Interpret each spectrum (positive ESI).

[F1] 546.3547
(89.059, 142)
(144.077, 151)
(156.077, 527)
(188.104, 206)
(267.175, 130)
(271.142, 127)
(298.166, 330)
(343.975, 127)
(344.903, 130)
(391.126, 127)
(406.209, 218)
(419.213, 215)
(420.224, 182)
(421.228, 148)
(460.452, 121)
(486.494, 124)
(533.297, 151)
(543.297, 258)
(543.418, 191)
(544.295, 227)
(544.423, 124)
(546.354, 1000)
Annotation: [M+H]+ of C30H47N3O6; a weak lead is His-CA, CC(CCC(=O)NC(Cc1cnc[nH]1)C(=O)O)C1CCC2C3C(O)CC4CC(O)CCC4(C)C3CC(O)C12C or something close to it. A better scan would help confirm this. RT = 223 s.
Chance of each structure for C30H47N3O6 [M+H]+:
- His-CA, CC(CCC(=O)NC(Cc1cnc[nH]1)C(=O)O)C1CCC2C3C(O)CC4CC(O)CCC4(C)C3CC(O)C12C, p=0.12
- CC(CCC(=O)c1ncc(CC(N)C(=O)O)[nH]1)C1CCC2C3C(O)CC4CC(O)CCC4(C)C3CC(O)C12C, p=0.03
- none of these, p=0.85
Fragment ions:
- 546.354 precursor
- 271.142 C16H19N2O2+
- 267.175 C19H23O+
- 156.077 C6H10N3O2+
- 144.077 C5H10N3O2+

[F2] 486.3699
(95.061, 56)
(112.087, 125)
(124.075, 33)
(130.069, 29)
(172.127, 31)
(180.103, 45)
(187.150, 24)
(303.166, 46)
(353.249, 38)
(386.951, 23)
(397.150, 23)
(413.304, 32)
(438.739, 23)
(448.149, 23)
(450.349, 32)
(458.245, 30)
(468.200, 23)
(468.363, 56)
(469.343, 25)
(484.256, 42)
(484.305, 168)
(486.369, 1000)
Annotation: Tentative composition C29H48N3O3+. RT = 224 s

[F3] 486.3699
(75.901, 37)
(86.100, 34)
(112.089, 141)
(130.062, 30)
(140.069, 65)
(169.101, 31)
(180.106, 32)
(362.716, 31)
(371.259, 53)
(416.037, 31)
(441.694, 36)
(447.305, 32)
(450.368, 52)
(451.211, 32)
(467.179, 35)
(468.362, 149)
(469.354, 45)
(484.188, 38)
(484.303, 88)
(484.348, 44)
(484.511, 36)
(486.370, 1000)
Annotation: By mass alone: 169.101 C13H13+. No confident formula. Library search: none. RT = 225 s

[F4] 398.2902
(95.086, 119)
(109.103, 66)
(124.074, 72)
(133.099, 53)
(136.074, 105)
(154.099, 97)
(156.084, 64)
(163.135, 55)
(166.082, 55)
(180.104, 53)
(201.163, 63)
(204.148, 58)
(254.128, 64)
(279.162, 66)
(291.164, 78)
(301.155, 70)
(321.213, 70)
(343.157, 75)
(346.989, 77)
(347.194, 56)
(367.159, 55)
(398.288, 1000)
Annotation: Tentative composition C22H40NO5+. RT = 226 s

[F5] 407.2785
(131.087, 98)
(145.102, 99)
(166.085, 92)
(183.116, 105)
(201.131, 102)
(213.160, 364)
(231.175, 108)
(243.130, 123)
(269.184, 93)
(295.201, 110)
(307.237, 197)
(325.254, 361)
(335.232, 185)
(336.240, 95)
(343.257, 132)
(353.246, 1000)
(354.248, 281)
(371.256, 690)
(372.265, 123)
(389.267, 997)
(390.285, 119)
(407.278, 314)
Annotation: [M+H]+ of C24H38O5; best candidate, uncertain: 3-alpha-7-beta-12-keto, CC(CCC(=O)O)C1CCC2C3C(O)CC4CC(O)CCC4(C)C3CC(=O)C12C. Likely class: Steroids and steroid derivatives. A better scan would help confirm this. RT = 228 s.
Chance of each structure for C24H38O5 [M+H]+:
- 3-alpha-7-beta-12-keto, CC(CCC(=O)O)C1CCC2C3C(O)CC4CC(O)CCC4(C)C3CC(=O)C12C, p=0.54
- 3alpha,12beta-Dihydroxy-11-oxo-5beta-cholan-24-oic Acid, CC(CCC(=O)O)C1CCC2C3CCC4CC(O)CCC4(C)C3C(=O)C(O)C12C, p=0.04
- CC(CCC(=O)O)C1CC(=O)C2C3CCC4CC(O)CCC4(C)C3CC(O)C12C, p=0.04
- none of these, p=0.38
Fragment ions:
- 407.278 precursor
- 389.267 C24H37O4+ (loss of H2O)
- 371.256 C24H35O3+ (loss of 2 H2O)
- 353.246 C24H33O2+ (loss of 3 H2O)
- 231.175 C16H23O+
- 183.116 C14H15+

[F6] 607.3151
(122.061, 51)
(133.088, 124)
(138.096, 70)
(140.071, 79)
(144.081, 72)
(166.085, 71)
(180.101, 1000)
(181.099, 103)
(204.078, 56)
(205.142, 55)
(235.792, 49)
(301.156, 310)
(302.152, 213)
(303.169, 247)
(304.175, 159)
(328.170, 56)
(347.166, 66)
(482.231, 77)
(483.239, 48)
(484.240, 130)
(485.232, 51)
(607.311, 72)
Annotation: Ion C33H43N4O7+, likely [M+H]+ of C33H42N4O7; structure open. Likely class: Tetrapyrroles and derivatives. A better scan would help confirm this. RT = 229 s.
Fragment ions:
- 485.232 C31H33O5+
- 484.240 C26H34N3O6+
- 483.239 C28H35O7+
- 347.166 C23H23O3+
- 328.170 C23H22NO+
- 304.175 C14H26NO6+
- 303.169 C17H23N2O3+
- 205.142 C10H21O4+
- 181.099 C14H13+
- 180.101 C10H14NO2+
- 166.085 C9H12NO2+
- 144.081 C10H10N+
- 140.071 C7H10NO2+
- 122.061 C7H8NO+

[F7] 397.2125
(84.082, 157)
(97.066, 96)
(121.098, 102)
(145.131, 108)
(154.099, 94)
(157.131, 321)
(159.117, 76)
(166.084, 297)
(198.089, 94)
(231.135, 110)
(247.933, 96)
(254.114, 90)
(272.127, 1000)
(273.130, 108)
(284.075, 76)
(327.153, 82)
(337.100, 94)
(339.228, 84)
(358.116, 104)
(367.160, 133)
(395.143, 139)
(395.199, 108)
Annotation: Tentative composition C23H29N2O4+. A better scan would help confirm this. RT = 229 s

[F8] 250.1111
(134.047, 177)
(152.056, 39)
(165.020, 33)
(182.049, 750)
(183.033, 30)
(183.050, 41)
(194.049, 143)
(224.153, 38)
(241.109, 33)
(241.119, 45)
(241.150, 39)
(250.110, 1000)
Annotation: [M+H]+ of C11H15N5S; best candidate, uncertain: N-(3-methylbut-2-enyl)-2-methylsulfanyl-7H-purin-6-amine, CSc1nc(NCC=C(C)C)c2[nH]cnc2n1. A better scan would help confirm this. RT = 232 s.
Chance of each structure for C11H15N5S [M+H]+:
- N-(3-methylbut-2-enyl)-2-methylsulfanyl-7H-purin-6-amine, CSc1nc(NCC=C(C)C)c2[nH]cnc2n1, p=0.53
- none of these, p=0.47
Fragment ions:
- 250.110 precursor
- 194.049 C7H8N5S+ (loss of C4H8)
- 182.049 C6H8N5S+ (loss of C5H8)
- 134.047 C5H4N5+

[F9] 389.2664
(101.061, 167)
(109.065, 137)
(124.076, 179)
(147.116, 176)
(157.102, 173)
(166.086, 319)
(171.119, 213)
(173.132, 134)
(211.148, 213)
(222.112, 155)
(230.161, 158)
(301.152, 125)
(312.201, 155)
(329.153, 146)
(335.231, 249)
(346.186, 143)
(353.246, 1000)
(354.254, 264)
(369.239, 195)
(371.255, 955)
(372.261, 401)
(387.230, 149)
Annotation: Composition C24H37O4+; not identified further. A better scan would help confirm this. RT = 232 s

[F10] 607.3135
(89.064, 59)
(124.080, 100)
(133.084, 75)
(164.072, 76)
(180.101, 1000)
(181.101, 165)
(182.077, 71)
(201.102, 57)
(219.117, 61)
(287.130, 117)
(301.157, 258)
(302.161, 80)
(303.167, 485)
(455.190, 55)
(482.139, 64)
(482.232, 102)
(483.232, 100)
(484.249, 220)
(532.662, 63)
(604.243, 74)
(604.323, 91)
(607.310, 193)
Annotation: Ion C33H43N4O7+, likely [M+H]+ of C33H42N4O7; structure open. Likely class: Tetrapyrroles and derivatives. A better scan would help confirm this. RT = 233 s.
Fragment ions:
- 607.310 precursor
- 484.249 C31H34NO4+
- 482.232 C31H32NO4+
- 455.190 C23H27N4O6+
- 301.157 C22H21O+
- 219.117 C17H15+
- 201.102 C12H13N2O+
- 182.077 C4H12N3O5+
- 181.101 C14H13+
- 180.101 C10H14NO2+

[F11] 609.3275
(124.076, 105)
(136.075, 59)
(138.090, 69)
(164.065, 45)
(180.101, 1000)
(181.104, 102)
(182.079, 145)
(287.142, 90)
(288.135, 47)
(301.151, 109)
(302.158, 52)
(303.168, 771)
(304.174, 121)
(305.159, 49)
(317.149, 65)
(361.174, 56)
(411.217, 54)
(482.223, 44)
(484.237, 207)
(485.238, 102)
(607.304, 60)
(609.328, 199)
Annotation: Ion C33H45N4O7+, likely [M+H]+ of C33H44N4O7; structure open. Likely class: Tetrapyrroles and derivatives. RT = 234 s.
Chance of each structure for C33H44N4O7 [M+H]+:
- CCC1=C(C)C(Cc2[nH]c(Cc3[nH]c(CC4NC(=O)C(C)=C4CCO)c(C)c3CCC(=O)O)c(CCC(=O)O)c2C)NC1=O, p=0.30
- CC=C1C(=O)NC(Cc2[nH]c(Cc3[nH]c(=CC4NC(=O)C(C)C4CC)c(=CO)c3CCC(=O)O)c(CCC(=O)O)c2C)C1C, p=0.04
- CCC1C(=O)NC(Cc2[nH]c(Cc3[nH]c(C=C4NC(=O)C(C)C4CC)c(C)c3CCC(=O)O)c(CCC(=O)O)c2C)C1=CO, p=0.04
- none of these, p=0.62
Fragment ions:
- 609.328 precursor
- 485.238 C25H33N4O6+
- 411.217 C25H31O5+
- 361.174 C19H25N2O5+
- 317.149 C17H21N2O4+
- 304.174 C14H26NO6+
- 302.158 C14H24NO6+
- 287.142 C21H19O+
- 180.101 C10H14NO2+
- 164.065 C4H10N3O4+
- 138.090 C8H12NO+
- 136.075 C8H10NO+
- 124.076 C7H10NO+

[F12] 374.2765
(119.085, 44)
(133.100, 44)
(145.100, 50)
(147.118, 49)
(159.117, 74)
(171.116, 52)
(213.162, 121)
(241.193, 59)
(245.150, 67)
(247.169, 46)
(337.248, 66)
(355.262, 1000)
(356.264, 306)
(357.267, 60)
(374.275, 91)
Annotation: By mass alone: 171.116 C13H15+, 159.117 C12H15+. No confident formula. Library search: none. RT = 237 s

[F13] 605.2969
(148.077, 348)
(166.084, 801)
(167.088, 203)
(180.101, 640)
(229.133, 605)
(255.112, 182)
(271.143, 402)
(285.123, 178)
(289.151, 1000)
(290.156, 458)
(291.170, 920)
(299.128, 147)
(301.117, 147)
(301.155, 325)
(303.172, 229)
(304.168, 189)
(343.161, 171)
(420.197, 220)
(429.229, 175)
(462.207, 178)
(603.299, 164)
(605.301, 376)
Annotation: Tentative composition C33H41N4O7+. A better scan would help confirm this. RT = 238 s.
Fragment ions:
- 462.207 C31H28NO3+
- 343.161 C14H23N4O6+
- 304.168 C21H22NO+
- 301.155 C17H21N2O3+
- 301.117 C16H17N2O4+
- 291.170 C16H23N2O3+
- 285.123 C16H17N2O3+
- 271.143 C16H19N2O2+
- 255.112 C15H15N2O2+
- 229.133 C14H17N2O+
- 180.101 C10H14NO2+

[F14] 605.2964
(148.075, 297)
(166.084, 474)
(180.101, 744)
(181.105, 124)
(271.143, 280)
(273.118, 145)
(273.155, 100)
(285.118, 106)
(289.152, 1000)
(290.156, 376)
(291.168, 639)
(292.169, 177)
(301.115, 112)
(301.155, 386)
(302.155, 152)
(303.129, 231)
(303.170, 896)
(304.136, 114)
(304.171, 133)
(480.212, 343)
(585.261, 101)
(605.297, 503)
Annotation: Tentative composition C33H41N4O7+. A better scan would help confirm this. RT = 239 s.
Fragment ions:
- 303.170 C17H23N2O3+
- 303.129 C11H19N4O6+
- 302.155 C21H20NO+
- 301.155 C17H21N2O3+
- 291.168 C16H23N2O3+
- 285.118 C11H17N4O5+
- 273.155 C11H21N4O4+
- 273.118 C10H17N4O5+
- 271.143 C16H19N2O2+
- 180.101 C10H14NO2+
- 148.075 C9H10NO+

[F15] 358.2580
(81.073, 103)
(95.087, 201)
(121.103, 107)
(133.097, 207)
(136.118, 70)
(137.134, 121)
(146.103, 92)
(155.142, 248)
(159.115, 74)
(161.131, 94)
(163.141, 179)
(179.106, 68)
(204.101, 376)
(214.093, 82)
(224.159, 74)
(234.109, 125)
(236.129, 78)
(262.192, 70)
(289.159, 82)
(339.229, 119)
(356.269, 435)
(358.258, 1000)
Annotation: Tentative composition C19H36NO5+. A better scan would help confirm this. RT = 239 s

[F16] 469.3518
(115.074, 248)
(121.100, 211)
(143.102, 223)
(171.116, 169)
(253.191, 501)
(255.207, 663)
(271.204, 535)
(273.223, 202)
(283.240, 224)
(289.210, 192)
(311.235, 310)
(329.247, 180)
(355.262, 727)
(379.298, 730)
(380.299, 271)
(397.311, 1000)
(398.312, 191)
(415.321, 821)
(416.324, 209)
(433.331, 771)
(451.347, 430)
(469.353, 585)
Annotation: Ion C27H49O6+, likely [M+H]+ of C27H48O6; structure open. RT = 239 s

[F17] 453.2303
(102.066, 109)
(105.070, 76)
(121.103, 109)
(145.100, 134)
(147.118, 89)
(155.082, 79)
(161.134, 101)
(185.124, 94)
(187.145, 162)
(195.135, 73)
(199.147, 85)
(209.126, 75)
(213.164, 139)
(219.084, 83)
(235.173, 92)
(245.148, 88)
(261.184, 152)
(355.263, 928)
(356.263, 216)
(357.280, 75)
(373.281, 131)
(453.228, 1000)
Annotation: Tentative composition C24H37O6S+. Likely class: Steroids and steroid derivatives. RT = 240 s.
Fragment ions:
- 453.228 precursor
- 357.280 C24H37O2+ (loss of O4S)
- 355.263 C24H35O2+ (loss of H2O4S)
- 261.184 C17H25O2+
- 235.173 C12H27O2S+
- 213.164 C16H21+
- 199.147 C15H19+
- 145.100 C11H13+
- 105.070 C8H9+

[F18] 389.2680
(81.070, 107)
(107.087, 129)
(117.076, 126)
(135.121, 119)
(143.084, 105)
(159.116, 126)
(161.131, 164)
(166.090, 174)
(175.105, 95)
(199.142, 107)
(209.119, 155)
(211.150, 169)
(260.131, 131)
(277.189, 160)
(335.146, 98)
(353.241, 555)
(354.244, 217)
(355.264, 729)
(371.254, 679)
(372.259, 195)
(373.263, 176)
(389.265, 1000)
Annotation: Tentative composition C24H37O4+. RT = 240 s

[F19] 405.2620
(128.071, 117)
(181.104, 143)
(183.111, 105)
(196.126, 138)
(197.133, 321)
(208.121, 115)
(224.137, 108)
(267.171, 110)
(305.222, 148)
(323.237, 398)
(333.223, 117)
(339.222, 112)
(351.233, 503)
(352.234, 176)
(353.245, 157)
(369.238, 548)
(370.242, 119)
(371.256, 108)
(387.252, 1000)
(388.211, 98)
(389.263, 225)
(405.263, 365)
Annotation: Ion C24H37O5+, likely [M+H]+ of C24H36O5; structure open. Likely class: Steroids and steroid derivatives. RT = 240 s.
Fragment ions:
- 405.263 precursor
- 387.252 C24H35O4+ (loss of H2O)
- 351.233 C24H31O2+ (loss of 3 H2O)
- 333.223 C24H29O+ (loss of H8O4)
- 323.237 C23H31O+ (loss of CH6O4)
- 197.133 C15H17+

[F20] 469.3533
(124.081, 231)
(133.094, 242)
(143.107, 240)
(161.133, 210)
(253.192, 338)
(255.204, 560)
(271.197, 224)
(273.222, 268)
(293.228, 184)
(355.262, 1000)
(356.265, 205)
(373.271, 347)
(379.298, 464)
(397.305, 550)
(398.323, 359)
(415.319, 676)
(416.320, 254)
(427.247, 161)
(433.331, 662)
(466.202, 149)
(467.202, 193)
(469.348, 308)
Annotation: Tentative composition C27H49O6+. RT = 240 s

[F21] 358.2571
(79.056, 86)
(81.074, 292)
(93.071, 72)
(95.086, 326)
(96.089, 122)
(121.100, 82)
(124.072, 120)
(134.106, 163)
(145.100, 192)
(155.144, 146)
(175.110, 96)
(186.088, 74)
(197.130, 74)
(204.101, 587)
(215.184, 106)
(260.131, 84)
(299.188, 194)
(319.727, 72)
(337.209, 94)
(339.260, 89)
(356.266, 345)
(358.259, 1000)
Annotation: Tentative composition C19H36NO5+. A better scan would help confirm this. RT = 241 s

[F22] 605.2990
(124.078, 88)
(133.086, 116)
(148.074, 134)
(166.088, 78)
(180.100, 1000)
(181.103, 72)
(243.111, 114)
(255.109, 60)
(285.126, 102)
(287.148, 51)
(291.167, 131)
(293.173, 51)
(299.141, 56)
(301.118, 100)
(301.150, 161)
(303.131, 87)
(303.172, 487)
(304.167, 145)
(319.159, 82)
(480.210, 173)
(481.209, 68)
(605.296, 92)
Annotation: Tentative composition C33H41N4O7+. Likely class: Tetrapyrroles and derivatives. RT = 241 s.
Fragment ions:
- 605.296 precursor
- 480.210 C26H30N3O6+
- 319.159 C12H23N4O6+
- 301.150 C12H21N4O5+
- 301.118 C16H17N2O4+
- 291.167 C11H23N4O5+
- 285.126 C21H17O+
- 255.109 C10H15N4O4+
- 243.111 C14H15N2O2+

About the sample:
Sample origin: Homo sapiens
Acquired on: impact
Preparation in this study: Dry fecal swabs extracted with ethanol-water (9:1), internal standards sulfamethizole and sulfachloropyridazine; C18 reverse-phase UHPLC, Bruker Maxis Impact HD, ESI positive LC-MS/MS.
Sample metadata: extract: ethanol-water (9:1); time: day 0; material: feces; method: C18 reverse phase, ESI positive, Maxis Impact HD; clinical group: healthy
Title: Malawi Legume Study
Tags: Stool, metabolomics
